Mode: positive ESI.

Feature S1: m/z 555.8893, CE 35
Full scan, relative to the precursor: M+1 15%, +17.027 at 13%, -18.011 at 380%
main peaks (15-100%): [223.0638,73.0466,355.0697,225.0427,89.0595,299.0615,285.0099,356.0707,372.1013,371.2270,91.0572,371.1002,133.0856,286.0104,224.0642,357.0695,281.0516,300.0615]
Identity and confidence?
Low-mass fragments fit 133.0856 C6H13O3+, 89.0595 C4H9O2+. It comes off at 4 s.

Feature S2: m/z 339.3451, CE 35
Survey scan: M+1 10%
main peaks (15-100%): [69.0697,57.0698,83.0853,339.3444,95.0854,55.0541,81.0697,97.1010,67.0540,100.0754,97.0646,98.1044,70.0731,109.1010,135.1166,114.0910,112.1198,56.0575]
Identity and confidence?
Tentatively the lipid FA 22:1 amide (C22H43NO, [M+H]+). What was isolated is the M+1 isotope of that ion. Confidence 0.91. It comes off at 6 s.

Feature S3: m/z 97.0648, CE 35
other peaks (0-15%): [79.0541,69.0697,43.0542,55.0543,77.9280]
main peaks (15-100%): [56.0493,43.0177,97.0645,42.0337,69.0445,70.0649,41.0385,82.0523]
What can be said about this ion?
Low-mass fragments fit 79.0541 C6H7+, 69.0697 C5H9+, 69.0445 C3H5N2+, 56.0493 C3H6N+, 55.0543 C4H7+, 43.0542 C3H7+, 43.0177 C2H3O+, 42.0337 C2H4N+, 41.0385 C3H5+. The spectrum may be mixed. It comes off at 31 s.

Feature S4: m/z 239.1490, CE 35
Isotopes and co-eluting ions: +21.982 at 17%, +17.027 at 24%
other peaks (0-15%): [88.0755,123.0801 [C8H11O+],133.0858 [C6H13O3+],70.0649,43.0178 [C2H3O+],95.0854 [C7H11+],141.0806,114.0107,70.9312,91.0613]
main peaks (15-100%): [45.0334 [C2H5O+],89.0595 [C4H9O2+],131.1178]
Identity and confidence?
Likely pentaethylene glycol, OCCOCCOCCOCCOCCO or a close isomer (C10H22O6, [M+H]+). Confidence 0.77. It comes off at 42 s.
Chance of each structure for C10H22O6 [M+H]+: pentaethylene glycol, OCCOCCOCCOCCOCCO: 0.32; none of these: 0.68

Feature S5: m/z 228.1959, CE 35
main peaks (15-100%): [95.0853 [C7H11+],145.9664,67.0541 [C5H7+],81.0696 [C6H9+],60.0442 [C2H6NO+],55.0541 [C4H7+],205.9874,127.9557,187.9770,163.9769,109.1010 [C8H13+],83.0853 [C6H11+],43.0177 [C2H3O+],57.0697 [C4H9+],97.1010 [C7H13+],85.9453,93.0695 [C7H9+],186.9926]
Identity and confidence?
Tentative composition C13H26NO2+. Confidence 0.80. The spectrum may be mixed. It comes off at 47 s.

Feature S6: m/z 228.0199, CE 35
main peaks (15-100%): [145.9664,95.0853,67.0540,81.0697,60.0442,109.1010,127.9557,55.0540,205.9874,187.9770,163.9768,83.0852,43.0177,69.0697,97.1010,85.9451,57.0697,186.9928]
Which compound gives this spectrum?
Not annotated. The spectrum may be mixed. It comes off at 52 s.

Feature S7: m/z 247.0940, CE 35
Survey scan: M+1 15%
other peaks (0-15%): [247.0932 [C10H11N6O2+ precursor],119.0349]
main peaks (15-100%): [136.0616 [C5H6N5+]]
Which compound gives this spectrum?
Tentative composition C10H11N6O2+. Confidence 0.77. It comes off at 52 s.

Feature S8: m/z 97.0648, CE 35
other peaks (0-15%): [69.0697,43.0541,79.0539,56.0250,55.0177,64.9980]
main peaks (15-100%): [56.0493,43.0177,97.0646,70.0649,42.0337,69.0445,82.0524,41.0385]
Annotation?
Low-mass fragments fit 79.0539 C6H7+, 69.0697 C5H9+, 69.0445 C3H5N2+, 56.0493 C3H6N+, 55.0177 C3H3O+, 43.0541 C3H7+, 43.0177 C2H3O+, 42.0337 C2H4N+, 41.0385 C3H5+. The spectrum may be mixed. It comes off at 55 s.

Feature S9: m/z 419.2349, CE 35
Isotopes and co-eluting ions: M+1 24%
other peaks (0-15%): [252.0496,187.9693,147.1167 [C11H15+],157.1011 [C12H13+],59.0602,153.0437,146.9694,180.9259]
main peaks (15-100%): [251.0465 [C12H12O4P+],363.1720 [C20H28O4P+ loss of C4H8],307.1092 [C16H20O4P+],57.0697 [C4H9+]]
Which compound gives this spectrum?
[M+H]+ of C24H35O4P; a weak lead is CC(C)(C)c1ccc(OP(=O)(O)Oc2ccccc2C(C)(C)C)c(C(C)(C)C)c1 or something close to it. Class: Organic phosphoric acids and derivatives. Confidence 0.50. It comes off at 57 s.
Chance of each structure for C24H35O4P [M+H]+: CC(C)(C)c1ccc(OP(=O)(O)Oc2ccccc2C(C)(C)C)c(C(C)(C)C)c1: 0.22; CC(C)(C)c1ccc(OP(=O)(O)Oc2ccc(C(C)(C)C)cc2C(C)(C)C)cc1 (in silico): 0.05; none of these: 0.73

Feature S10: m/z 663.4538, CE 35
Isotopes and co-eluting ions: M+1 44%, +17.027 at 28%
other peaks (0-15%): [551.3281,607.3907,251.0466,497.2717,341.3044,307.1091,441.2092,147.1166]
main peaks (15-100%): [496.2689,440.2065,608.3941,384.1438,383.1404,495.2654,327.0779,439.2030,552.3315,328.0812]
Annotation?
Ion formula C42H64O4P+; adduct and structure open. It comes off at 58 s.

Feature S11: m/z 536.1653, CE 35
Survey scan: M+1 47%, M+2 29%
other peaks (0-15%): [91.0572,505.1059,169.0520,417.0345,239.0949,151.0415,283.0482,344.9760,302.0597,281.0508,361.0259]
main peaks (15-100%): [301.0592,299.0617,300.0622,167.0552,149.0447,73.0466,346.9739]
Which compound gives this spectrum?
Likely siloxane background ion. This scan alone may not settle the call. Confidence 0.93. It comes off at 59 s.

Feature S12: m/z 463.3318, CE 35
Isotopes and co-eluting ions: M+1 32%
other peaks (0-15%): [252.0862,364.2096,57.0698,71.0854,235.0864,352.2096,294.1364]
main peaks (15-100%): [251.0814 [C15H11N2O2+],463.3311 [C30H43N2O2+ precursor],351.2061 [C22H27N2O2+],239.0814 [C14H11N2O2+],350.1985 [C22H26N2O2+•]]
Annotation?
[M+H]+ of C30H42N2O2; a weak lead is 1,4-bis(octylamino)anthracene-9,10-dione, CCCCCCCCNc1ccc(NCCCCCCCC)c2c1C(=O)c1ccccc1C2=O or something close to it. Confidence 0.52. It comes off at 60 s.
Chance of each structure for C30H42N2O2 [M+H]+: 1,4-bis(octylamino)anthracene-9,10-dione, CCCCCCCCNc1ccc(NCCCCCCCC)c2c1C(=O)c1ccccc1C2=O: 0.26; 1,4-bis(2-ethylhexylamino)anthracene-9,10-dione, CCCCC(CC)CNc1ccc(NCC(CC)CCCC)c2c1C(=O)c1ccccc1C2=O: 0.26; none of these: 0.48

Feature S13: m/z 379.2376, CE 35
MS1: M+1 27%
other peaks (0-15%): [309.1588 [C19H21N2O2+ loss of C5H10],252.0853,239.0815 [C14H11N2O2+],129.0181,59.0602]
main peaks (15-100%): [251.0813 [C15H11N2O2+],379.2373 [C24H31N2O2+ precursor],308.1518 [C19H20N2O2+•]]
Identity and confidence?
Tentatively 1,4-bis(pentylamino)anthracene-9,10-dione, CCCCCNc1ccc(NCCCCC)c2c1C(=O)c1ccccc1C2=O (C24H30N2O2, [M+H]+). Class: Anthracenes. Confidence 0.50. It comes off at 62 s.
Chance of each structure for C24H30N2O2 [M+H]+: 1,4-bis(pentylamino)anthracene-9,10-dione, CCCCCNc1ccc(NCCCCC)c2c1C(=O)c1ccccc1C2=O: 0.50; 1,4-bis(3-methylbutylamino)anthracene-9,10-dione, CC(C)CCNc1ccc(NCCC(C)C)c2c1C(=O)c1ccccc1C2=O: 0.10; none of these: 0.40

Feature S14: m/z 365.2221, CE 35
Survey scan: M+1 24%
other peaks (0-15%): [71.0853 [C5H11+],266.1003,236.0702 [C15H10NO2+],208.0754 [C14H10NO+],225.0781,254.1003,209.0593 [C14H9O2+],350.1985,235.0629,223.0864 [C14H11N2O+],207.0674]
main peaks (15-100%): [251.0813 [C15H11N2O2+],253.0967 [C15H13N2O2+],252.0888 [C15H12N2O2+•],365.2216 [C23H29N2O2+ precursor],238.0733 [C14H10N2O2+•],235.0864 [C15H11N2O+],57.0697 [C4H9+]]
What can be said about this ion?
[M+H]+ of C23H28N2O2; a weak lead is 1-(methylamino)-4-(octylamino)anthracene-9,10-dione, CCCCCCCCNc1ccc(NC)c2c1C(=O)c1ccccc1C2=O or something close to it. Confidence 0.52. It comes off at 62 s.
Chance of each structure for C23H28N2O2 [M+H]+: 1-(methylamino)-4-(octylamino)anthracene-9,10-dione, CCCCCCCCNc1ccc(NC)c2c1C(=O)c1ccccc1C2=O: 0.35; 1-(2-ethylhexylamino)-4-(methylamino)anthracene-9,10-dione, CCCCC(CC)CNc1ccc(NC)c2c1C(=O)c1ccccc1C2=O: 0.20; none of these: 0.45

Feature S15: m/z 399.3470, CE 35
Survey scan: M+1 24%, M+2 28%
other peaks (0-15%): [399.3462 [C24H47O4+ precursor],199.0727,67.0540 [C5H7+],55.0541 [C4H7+],69.0697 [C5H9+],267.2678 [C18H35O+],123.1167 [C9H15+]]
main peaks (15-100%): [57.0333 [C3H5O+],59.0490 [C3H7O+],57.0697 [C4H9+],95.0853 [C7H11+],71.0853 [C5H11+],109.1009 [C8H13+],81.0697 [C6H9+],115.0751 [C6H11O2+],85.1010 [C6H13+],97.1009 [C7H13+],83.0853 [C6H11+]]
Which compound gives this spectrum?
Likely formula C24H46O4 ([M+H]+, ion C24H47O4+). Confidence 0.78. It comes off at 66 s.

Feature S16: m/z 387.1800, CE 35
other peaks (0-15%): [57.0698 [C4H9+],71.0490 [C4H7O+],275.0678,231.0781,101.0597 [C5H9O2+],227.0468,106.0730,121.0647,55.0542,147.1168]
main peaks (15-100%): [105.0698 [C8H9+],175.0154,331.1304,83.0491 [C5H7O+]]
Best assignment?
Tentative composition C22H27O6+. Confidence 0.64. The spectrum may be mixed. It comes off at 70 s.
Chance of each structure for C22H26O6 [M+H]+: Cc1ccc(C2OC3COC(c4ccc(C)cc4)OC3C(C(O)CO)O2)cc1: 0.49; none of these: 0.51

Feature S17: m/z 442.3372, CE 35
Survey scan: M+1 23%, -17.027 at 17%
other peaks (0-15%): [57.0333 [C3H5O+],233.1747 [C12H25O4+],425.3114,115.0752,251.1851]
main peaks (15-100%): [59.0490 [C3H7O+],117.0908 [C6H13O2+],175.1327 [C9H19O3+]]
What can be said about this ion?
Likely PPG (7), CC(O)COC(C)COC(C)COC(C)COC(C)COC(C)COC(C)CO (C21H44O8, [M+NH4]+). Class: Organooxygen compounds. Confidence 0.86. It comes off at 71 s.
Chance of each structure for C21H44O8 [M+NH4]+: PPG (7), CC(O)COC(C)COC(C)COC(C)COC(C)COC(C)COC(C)CO: 0.86; CC(O)COCC(C)OCC(C)OCC(C)OCC(C)OCC(C)OCC(C)O: 0.03; none of these: 0.11

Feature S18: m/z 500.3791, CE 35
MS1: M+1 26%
other peaks (0-15%): [233.1748 [C12H25O4+],483.3532,115.0751 [C6H11O2+],101.0594,89.0594,291.2168,309.2276]
main peaks (15-100%): [59.0489 [C3H7O+],117.0907 [C6H13O2+],175.1327 [C9H19O3+]]
Identity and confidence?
Likely PPG (8), CC(O)COC(C)COC(C)COC(C)COC(C)COC(C)COC(C)COC(C)CO (C24H50O9, [M+NH4]+). Confidence 0.71. It comes off at 71 s.
Chance of each structure for C24H50O9 [M+NH4]+: PPG (8), CC(O)COC(C)COC(C)COC(C)COC(C)COC(C)COC(C)COC(C)CO: 0.71; CC(O)COC(C)COC(C)COC(C)COCC(C)OCC(C)OCC(C)OCC(C)O: 0.06; none of these: 0.23

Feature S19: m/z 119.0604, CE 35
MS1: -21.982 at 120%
other peaks (0-15%): [78.0336 [C5H4N+ loss of C2H3N],51.0229 [C4H3+ loss of C3H4N2],95.0492]
main peaks (15-100%): [79.0414 [C5H5N+•],119.0599 [C7H7N2+ precursor],96.0440,91.0540]
What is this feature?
Tentative composition C7H7N2+. Confidence 0.70. It comes off at 115 s.

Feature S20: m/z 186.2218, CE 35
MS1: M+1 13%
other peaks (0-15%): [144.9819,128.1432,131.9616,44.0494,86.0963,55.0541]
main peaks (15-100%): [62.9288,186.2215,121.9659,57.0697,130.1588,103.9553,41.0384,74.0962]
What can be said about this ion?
Ion formula C12H28N+; adduct and structure open. It comes off at 120 s.

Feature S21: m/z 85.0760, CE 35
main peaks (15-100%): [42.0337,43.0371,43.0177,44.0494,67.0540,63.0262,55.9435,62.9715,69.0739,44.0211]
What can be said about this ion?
Tentative composition C4H9N2+. The call may need more than this one scan. Much of the strong signal is not assigned to this ion. It comes off at 140 s.

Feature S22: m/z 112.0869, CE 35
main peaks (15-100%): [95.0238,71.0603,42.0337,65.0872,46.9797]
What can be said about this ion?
Ion formula C5H10N3+; adduct and structure open. It comes off at 140 s.

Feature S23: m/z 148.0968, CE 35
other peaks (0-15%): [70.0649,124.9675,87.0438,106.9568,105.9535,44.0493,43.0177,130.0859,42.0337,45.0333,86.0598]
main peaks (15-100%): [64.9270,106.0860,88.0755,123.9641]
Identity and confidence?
Ion formula C6H14NO3+; adduct and structure open. Much of the strong signal is not assigned to this ion. The spectrum may be mixed. It comes off at 176 s.

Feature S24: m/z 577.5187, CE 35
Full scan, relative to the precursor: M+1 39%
other peaks (0-15%): [121.1008 [C9H13+],123.1165 [C9H15+],135.1164 [C10H15+],265.2521 [C18H33O+],93.0696 [C7H9+],239.2367 [C16H31O+],107.0852 [C8H11+],111.1165 [C8H15+]]
main peaks (15-100%): [577.5182 [C37H69O4+ precursor],95.0852 [C7H11+],81.0696 [C6H9+],83.0852 [C6H11+],109.1008 [C8H13+],69.0696 [C5H9+],71.0853 [C5H11+],67.0540 [C5H7+],97.1009 [C7H13+],85.1009 [C6H13+]]
Identity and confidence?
Tentative composition C37H69O4+. It comes off at 177 s.

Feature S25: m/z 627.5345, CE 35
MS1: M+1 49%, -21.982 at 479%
other peaks (0-15%): [203.1789 [C15H23+],69.0696 [C5H9+],83.0852 [C6H11+]]
main peaks (15-100%): [341.3044 [C21H41O3+],627.5338 [C41H71O4+ precursor],95.0852 [C7H11+],91.0539 [C7H7+],81.0696 [C6H9+],67.0539 [C5H7+],105.0696 [C8H9+],93.0695 [C7H9+],119.0852 [C9H11+],79.0539 [C6H7+],109.1008 [C8H13+],71.0852 [C5H11+],133.1008 [C10H13+],85.1009 [C6H13+],355.0693]
What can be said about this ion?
Tentative composition C41H71O4+. It comes off at 200 s.

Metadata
Sample origin: Homo sapiens
Instrument: Thermo Orbitrap Fusion Lumos Tribrid
Material: CAR-T cells
Health: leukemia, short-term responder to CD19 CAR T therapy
Method: HILIC positive mode
Treatment: untreated control
This injection: outcome: Short term responders
Data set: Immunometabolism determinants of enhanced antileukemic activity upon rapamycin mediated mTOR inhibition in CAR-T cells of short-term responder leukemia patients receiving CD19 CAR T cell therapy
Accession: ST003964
